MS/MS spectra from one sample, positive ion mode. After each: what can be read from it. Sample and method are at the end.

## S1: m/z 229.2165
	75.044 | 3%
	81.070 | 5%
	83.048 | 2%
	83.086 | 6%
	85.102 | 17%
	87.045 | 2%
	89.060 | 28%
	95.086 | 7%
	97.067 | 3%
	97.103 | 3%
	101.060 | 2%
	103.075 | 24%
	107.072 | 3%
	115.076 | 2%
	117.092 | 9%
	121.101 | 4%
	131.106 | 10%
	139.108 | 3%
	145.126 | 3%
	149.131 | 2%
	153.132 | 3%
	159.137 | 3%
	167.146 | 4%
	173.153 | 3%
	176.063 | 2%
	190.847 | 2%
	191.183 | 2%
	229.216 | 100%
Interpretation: Likely the lipid FA 14:0 (C14H28O2, [M+H]+). Estimated probability 0.74. Observed at 409 s.
Peaks: m/z 75.044 C3H7O2+; m/z 81.070 C6H9+; m/z 83.048 C5H7O+; m/z 83.086 C6H11+; m/z 85.102 C6H13+; m/z 87.045 C4H7O2+; m/z 95.086 C7H11+; m/z 97.103 C7H13+; m/z 101.060 C5H9O2+; m/z 103.075 C5H11O2+; m/z 115.076 C6H11O2+; m/z 117.092 C6H13O2+; m/z 121.101 C9H13+; m/z 131.106 C7H15O2+; m/z 159.137 C9H19O2+; m/z 173.153 C10H21O2+; m/z 229.216 precursor

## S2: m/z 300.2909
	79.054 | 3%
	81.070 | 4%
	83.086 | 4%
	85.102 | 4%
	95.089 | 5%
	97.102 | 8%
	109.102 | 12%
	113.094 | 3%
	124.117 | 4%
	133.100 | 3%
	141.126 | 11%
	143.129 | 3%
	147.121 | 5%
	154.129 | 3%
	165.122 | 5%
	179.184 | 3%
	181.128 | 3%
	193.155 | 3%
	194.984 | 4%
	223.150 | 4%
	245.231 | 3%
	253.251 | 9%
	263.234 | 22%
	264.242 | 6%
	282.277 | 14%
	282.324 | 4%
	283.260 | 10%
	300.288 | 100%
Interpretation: The ion is C18H38NO2+. Observed at 397 s.

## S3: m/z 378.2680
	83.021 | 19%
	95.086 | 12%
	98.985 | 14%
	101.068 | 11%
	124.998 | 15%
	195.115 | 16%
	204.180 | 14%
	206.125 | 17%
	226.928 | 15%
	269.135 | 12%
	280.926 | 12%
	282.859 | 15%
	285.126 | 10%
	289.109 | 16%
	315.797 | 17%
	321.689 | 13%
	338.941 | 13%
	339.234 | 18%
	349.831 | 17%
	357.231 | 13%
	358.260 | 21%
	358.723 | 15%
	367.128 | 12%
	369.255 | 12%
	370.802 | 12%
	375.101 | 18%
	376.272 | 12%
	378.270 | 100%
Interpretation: Best ion formula, uncertain: C22H36NO4+. A better scan would help confirm this. Observed at 400 s.

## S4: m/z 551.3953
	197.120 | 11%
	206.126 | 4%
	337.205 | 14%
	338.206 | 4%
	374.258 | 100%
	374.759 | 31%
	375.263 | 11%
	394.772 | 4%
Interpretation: Best ion formula, uncertain: C31H56N2O4P+. This ion alone may not settle the call. Estimated probability 0.66. Observed at 404 s.

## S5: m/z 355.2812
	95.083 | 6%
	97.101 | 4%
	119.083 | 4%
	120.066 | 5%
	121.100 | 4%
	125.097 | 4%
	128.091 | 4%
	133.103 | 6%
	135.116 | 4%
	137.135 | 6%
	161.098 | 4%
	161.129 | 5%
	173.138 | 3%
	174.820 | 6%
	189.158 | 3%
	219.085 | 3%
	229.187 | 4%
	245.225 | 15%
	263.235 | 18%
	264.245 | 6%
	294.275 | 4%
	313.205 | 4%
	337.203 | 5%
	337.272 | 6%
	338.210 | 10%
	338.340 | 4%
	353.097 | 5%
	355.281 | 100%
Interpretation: A weak lead: MG 18:2, C21H38O4, [M+H]+. Observed at 398 s.

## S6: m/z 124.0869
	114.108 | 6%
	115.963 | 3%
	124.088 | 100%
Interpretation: The ion is C6H10N3+. A better scan would help confirm this. Observed at 414 s.

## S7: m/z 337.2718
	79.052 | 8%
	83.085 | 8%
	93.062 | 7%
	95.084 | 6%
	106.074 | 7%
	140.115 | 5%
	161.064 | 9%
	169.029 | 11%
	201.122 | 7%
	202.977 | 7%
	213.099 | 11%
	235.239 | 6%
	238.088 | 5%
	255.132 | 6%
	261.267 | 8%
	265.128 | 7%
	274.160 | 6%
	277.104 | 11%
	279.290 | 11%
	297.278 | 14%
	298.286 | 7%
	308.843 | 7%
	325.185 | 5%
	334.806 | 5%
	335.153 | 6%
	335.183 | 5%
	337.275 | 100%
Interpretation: The ion is C21H37O3+. A better scan would help confirm this. Observed at 399 s.

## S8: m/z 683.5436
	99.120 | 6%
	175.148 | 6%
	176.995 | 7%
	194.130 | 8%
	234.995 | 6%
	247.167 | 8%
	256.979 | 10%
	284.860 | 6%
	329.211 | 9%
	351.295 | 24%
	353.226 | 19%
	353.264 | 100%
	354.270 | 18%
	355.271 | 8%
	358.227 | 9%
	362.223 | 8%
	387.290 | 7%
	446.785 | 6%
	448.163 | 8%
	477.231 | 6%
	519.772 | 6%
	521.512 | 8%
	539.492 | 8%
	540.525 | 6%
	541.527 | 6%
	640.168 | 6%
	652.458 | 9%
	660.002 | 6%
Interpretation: Best ion formula, uncertain: C38H76NaO8+. A better scan would help confirm this. Estimated probability 0.89. Observed at 416 s.
Peaks: m/z 353.264 C19H38NaO4+

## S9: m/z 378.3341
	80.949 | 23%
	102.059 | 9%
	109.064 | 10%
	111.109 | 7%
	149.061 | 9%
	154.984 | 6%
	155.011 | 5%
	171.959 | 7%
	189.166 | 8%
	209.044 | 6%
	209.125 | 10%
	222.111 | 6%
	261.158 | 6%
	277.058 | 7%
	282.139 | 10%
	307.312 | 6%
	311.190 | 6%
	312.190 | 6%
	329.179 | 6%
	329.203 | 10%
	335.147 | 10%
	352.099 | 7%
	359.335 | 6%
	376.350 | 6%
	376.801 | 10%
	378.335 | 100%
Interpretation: The ion is C22H45NNaO2+. This ion alone may not settle the call. Observed at 420 s.

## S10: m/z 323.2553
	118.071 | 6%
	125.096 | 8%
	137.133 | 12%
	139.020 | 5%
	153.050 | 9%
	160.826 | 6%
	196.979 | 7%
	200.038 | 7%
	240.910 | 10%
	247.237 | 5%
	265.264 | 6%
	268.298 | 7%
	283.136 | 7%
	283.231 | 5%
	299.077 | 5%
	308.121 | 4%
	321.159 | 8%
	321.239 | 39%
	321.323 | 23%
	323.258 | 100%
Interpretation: Best ion formula, uncertain: C20H35O3+. A better scan would help confirm this. Observed at 411 s.

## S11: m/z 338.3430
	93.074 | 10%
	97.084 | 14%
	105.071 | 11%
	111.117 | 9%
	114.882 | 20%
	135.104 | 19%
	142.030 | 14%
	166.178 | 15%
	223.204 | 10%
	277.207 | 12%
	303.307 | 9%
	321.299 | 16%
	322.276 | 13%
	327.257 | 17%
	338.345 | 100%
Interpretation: Best ion formula, uncertain: C22H44NO+. A better scan would help confirm this. Observed at 420 s.

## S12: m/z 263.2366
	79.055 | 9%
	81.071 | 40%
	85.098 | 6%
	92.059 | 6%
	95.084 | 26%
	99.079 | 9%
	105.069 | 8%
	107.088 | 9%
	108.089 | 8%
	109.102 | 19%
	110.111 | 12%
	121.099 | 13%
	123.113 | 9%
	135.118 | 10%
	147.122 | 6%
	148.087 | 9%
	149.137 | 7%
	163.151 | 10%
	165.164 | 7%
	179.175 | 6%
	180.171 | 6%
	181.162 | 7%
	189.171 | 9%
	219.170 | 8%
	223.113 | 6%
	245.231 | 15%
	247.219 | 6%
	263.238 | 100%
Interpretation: The ion is C18H31O+. Possibly formed in the source. Observed at 405 s.

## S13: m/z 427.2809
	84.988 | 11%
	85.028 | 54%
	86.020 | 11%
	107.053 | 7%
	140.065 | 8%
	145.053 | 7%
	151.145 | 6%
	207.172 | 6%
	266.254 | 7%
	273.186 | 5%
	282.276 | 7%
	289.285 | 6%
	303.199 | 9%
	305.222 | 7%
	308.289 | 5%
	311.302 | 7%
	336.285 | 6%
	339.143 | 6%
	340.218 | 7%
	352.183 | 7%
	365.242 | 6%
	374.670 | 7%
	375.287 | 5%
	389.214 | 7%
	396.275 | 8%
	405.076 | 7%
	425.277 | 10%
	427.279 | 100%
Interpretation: Best ion formula, uncertain: C25H40NaO4+. A better scan would help confirm this. Observed at 410 s.

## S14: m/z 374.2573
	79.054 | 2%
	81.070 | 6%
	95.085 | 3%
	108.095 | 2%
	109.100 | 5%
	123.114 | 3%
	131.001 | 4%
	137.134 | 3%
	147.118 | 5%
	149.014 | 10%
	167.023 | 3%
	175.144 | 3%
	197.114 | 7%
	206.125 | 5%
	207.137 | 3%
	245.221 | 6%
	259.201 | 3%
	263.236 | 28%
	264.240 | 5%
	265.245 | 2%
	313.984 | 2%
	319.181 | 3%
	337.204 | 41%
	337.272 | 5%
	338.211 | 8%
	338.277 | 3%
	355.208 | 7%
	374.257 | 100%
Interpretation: Low-mass fragments fit 147.118 C11H15+, 137.134 C10H17+, 81.070 C6H9+. No formula scored well. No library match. Observed at 404 s.

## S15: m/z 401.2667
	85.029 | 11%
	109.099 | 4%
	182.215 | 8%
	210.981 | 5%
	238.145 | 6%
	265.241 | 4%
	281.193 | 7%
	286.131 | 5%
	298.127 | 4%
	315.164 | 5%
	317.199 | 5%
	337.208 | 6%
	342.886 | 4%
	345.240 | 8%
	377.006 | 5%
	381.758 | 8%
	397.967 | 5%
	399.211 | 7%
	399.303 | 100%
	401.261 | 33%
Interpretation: The ion is C23H38NaO4+. This ion alone may not settle the call. Observed at 402 s.

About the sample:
Sample origin: Homo sapiens
Instrument: impact
Sample metadata: time: day 18; extract: ethanol-water (9:1); method: C18 reverse phase, ESI positive, Maxis Impact HD; clinical group: healthy; material: feces
Dataset: Malawi Legume Study
